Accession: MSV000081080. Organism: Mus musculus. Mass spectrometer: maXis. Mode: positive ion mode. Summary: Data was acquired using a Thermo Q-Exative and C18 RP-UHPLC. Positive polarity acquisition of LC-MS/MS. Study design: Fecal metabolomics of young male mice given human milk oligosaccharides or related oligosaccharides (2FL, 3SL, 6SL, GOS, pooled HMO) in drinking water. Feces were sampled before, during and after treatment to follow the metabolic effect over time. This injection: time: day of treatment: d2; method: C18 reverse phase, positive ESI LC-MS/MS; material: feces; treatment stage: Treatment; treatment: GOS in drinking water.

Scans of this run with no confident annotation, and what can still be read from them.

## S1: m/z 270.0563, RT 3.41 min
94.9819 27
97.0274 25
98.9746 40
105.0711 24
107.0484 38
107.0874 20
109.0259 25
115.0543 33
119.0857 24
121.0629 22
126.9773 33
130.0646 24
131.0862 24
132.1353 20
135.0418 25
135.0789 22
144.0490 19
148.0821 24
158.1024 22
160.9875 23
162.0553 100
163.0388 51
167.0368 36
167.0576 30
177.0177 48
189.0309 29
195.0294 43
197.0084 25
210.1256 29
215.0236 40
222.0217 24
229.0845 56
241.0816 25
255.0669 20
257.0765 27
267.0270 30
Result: Low-mass fragments fit 130.0646 C9H8N+, 119.0857 C9H11+, 115.0543 C9H7+.

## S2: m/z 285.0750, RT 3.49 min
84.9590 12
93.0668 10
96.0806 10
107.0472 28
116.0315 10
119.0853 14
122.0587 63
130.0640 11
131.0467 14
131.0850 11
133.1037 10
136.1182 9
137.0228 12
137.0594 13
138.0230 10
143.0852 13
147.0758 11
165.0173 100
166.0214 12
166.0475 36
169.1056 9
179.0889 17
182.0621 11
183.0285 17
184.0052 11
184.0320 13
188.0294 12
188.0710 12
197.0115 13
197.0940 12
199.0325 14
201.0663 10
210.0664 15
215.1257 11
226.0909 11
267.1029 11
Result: Low-mass fragments fit 143.0852 C11H11+, 131.0850 C10H11+, 119.0853 C9H11+.

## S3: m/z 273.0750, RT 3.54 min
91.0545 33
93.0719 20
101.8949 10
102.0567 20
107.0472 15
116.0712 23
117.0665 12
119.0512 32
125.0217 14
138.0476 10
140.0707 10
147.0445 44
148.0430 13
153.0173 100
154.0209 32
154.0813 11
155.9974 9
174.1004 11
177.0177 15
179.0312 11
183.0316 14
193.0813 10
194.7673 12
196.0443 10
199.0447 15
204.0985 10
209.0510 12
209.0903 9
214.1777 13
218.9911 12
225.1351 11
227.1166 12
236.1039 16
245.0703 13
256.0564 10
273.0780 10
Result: Composition C15H13O5+; not identified further. Much of the strong signal is not assigned to this ion.

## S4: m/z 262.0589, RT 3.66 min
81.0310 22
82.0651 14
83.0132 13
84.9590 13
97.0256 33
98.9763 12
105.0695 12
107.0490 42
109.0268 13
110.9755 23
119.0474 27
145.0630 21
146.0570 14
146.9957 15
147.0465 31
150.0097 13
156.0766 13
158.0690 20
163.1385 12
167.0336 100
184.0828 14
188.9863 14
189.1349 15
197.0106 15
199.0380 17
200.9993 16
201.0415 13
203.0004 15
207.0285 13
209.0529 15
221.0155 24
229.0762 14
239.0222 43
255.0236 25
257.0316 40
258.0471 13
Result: Low-mass fragments fit 83.0132 C4H3O2+, 82.0651 C5H8N+.

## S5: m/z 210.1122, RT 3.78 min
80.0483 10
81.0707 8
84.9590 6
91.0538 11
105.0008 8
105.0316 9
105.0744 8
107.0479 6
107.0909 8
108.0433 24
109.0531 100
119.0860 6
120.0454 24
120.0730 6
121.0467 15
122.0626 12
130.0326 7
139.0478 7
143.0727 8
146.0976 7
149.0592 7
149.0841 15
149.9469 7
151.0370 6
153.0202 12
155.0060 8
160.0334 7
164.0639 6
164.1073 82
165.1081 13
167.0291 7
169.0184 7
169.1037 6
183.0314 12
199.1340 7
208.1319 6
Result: Peaks explained: 164.1073 C10H14NO+, 91.0538 C7H7+, 81.0707 C6H9+. Likely formula C11H15NO3 ([M+H]+, ion C11H16NO3+).

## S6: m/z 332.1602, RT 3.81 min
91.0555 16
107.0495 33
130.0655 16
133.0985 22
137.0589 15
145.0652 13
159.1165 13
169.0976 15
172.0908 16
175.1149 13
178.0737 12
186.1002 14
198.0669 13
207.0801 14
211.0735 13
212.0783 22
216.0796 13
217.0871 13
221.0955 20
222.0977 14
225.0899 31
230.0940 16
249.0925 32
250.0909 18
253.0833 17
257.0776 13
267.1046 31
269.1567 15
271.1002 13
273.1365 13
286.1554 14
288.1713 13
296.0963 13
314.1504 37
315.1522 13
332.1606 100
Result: Tentative composition C17H22N3O4+. (p = 0.52)

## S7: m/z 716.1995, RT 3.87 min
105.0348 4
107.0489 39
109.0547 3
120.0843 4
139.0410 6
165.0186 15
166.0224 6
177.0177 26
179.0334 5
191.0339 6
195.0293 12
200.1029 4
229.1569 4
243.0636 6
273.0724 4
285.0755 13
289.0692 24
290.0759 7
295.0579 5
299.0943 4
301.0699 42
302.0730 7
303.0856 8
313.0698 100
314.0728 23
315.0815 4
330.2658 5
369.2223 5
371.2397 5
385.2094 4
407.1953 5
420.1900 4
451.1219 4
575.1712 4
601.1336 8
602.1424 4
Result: Candidate ion formulas, none certain: C38H35KN3O9+, score 0.08.

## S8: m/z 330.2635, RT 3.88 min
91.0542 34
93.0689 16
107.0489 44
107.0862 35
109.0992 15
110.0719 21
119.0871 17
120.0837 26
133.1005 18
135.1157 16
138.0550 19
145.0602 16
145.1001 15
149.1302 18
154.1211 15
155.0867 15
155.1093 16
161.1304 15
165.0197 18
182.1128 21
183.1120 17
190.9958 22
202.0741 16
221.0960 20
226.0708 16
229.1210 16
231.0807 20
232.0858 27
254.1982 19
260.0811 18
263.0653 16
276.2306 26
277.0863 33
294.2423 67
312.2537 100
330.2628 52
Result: Fragments: 312.2537 C18H34NO3+, 294.2423 C18H32NO2+. Composition C18H36NO4+; not identified further.

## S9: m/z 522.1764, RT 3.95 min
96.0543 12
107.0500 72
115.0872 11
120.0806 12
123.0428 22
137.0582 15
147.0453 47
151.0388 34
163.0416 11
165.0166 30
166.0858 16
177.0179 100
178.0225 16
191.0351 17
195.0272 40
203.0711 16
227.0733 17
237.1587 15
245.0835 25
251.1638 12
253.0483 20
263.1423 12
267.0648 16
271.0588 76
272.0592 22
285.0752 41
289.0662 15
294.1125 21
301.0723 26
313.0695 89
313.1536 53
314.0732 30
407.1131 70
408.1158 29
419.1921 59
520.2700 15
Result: Low-mass fragments fit 120.0806 C8H10N+, 115.0872 C5H11N2O+, 107.0500 C7H7O+.

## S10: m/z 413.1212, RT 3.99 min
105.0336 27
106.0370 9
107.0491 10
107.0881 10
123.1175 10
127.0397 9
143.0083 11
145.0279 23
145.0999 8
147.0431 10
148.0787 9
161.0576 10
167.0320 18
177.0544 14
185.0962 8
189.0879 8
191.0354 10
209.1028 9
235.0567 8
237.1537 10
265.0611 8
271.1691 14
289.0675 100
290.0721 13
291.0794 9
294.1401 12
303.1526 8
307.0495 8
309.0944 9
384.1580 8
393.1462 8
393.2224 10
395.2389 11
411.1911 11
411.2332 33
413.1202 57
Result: Assigned ions: 289.0675 C13H14NaO6+, 177.0544 C10H9O3+, 167.0320 C6H8NaO4+, 161.0576 C8H10NaO2+, 145.0279 C9H5O2+, 105.0336 C7H5O+. [M+Na]+ of C20H22O8; a weak lead is populin, O=C(OCC1OC(Oc2ccccc2CO)C(O)C(O)C1O)c1ccccc1 or something close to it. (p = 0.58).
Chance of each structure for C20H22O8 [M+Na]+: populin, O=C(OCC1OC(Oc2ccccc2CO)C(O)C(O)C1O)c1ccccc1 (0.31); 3'-benzoylsalicin, O=C(OC1C(O)C(CO)OC(Oc2ccccc2CO)C1O)c1ccccc1 (0.07); something else (0.62)

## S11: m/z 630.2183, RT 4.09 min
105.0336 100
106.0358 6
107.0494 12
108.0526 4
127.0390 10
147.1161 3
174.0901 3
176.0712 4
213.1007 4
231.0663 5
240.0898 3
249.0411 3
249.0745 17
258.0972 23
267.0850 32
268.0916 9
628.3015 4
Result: Fragment formulas: 267.0850 C13H15O6+, 258.0972 C11H16NO6+, 249.0745 C13H13O5+, 105.0336 C7H5O+. Tentative composition C31H36NO13+. (p = 0.54)

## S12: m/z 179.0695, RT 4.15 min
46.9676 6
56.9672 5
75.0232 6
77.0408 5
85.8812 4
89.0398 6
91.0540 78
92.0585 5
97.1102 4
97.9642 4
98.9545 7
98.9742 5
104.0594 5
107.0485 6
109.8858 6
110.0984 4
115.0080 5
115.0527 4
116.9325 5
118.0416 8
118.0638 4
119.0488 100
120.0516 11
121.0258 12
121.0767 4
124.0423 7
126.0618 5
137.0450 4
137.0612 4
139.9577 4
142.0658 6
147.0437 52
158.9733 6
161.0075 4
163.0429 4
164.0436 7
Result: Likely formula C10H10O3 ([M+H]+, ion C10H11O3+). (p = 0.78).
Chance of each structure for C10H10O3 [M+H]+: Methyl 4-hydroxycinnamate, COC(=O)C=Cc1ccc(O)cc1 (0.29); methyl 3-(oxepin-4-yl)prop-2-enoate, COC(=O)C=CC1=CC=COC=C1 (0.04); something else (0.67)

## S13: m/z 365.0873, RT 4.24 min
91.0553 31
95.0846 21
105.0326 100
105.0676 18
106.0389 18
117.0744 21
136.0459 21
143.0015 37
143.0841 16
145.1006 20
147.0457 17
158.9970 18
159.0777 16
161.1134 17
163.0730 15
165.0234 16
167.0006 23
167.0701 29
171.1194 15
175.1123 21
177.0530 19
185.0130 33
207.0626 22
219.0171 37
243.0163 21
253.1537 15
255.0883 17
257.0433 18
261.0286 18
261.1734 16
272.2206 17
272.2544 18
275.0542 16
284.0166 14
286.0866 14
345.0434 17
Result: Low-mass fragments fit 145.1006 C11H13+, 95.0846 C7H11+.

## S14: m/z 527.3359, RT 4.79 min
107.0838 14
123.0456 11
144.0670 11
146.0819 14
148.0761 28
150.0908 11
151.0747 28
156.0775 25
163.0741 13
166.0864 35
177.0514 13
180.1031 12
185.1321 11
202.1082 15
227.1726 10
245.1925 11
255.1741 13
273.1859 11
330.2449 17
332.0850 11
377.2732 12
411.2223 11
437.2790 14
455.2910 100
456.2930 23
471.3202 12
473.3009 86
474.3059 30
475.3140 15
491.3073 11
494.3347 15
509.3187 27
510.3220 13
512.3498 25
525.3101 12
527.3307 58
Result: Low-mass fragments fit 146.0819 C6H12NO3+.

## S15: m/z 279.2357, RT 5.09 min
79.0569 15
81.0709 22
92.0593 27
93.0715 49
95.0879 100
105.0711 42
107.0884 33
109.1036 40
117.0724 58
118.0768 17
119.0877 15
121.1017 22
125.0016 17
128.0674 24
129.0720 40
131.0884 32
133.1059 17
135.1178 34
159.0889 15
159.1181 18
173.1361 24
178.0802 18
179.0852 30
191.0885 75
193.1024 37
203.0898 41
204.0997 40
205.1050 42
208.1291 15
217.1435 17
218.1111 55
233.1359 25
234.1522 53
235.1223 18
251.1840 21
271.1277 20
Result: Not annotated.

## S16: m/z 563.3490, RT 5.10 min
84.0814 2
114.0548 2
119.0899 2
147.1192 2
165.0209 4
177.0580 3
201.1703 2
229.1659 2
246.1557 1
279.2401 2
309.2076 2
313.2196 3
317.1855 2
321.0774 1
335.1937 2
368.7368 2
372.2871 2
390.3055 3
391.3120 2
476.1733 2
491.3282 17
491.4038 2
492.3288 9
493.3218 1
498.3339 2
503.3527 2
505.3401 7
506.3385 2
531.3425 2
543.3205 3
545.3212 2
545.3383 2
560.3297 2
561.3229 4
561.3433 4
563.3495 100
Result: Low-mass fragments fit 114.0548 C5H8NO2+, 84.0814 C5H10N+.
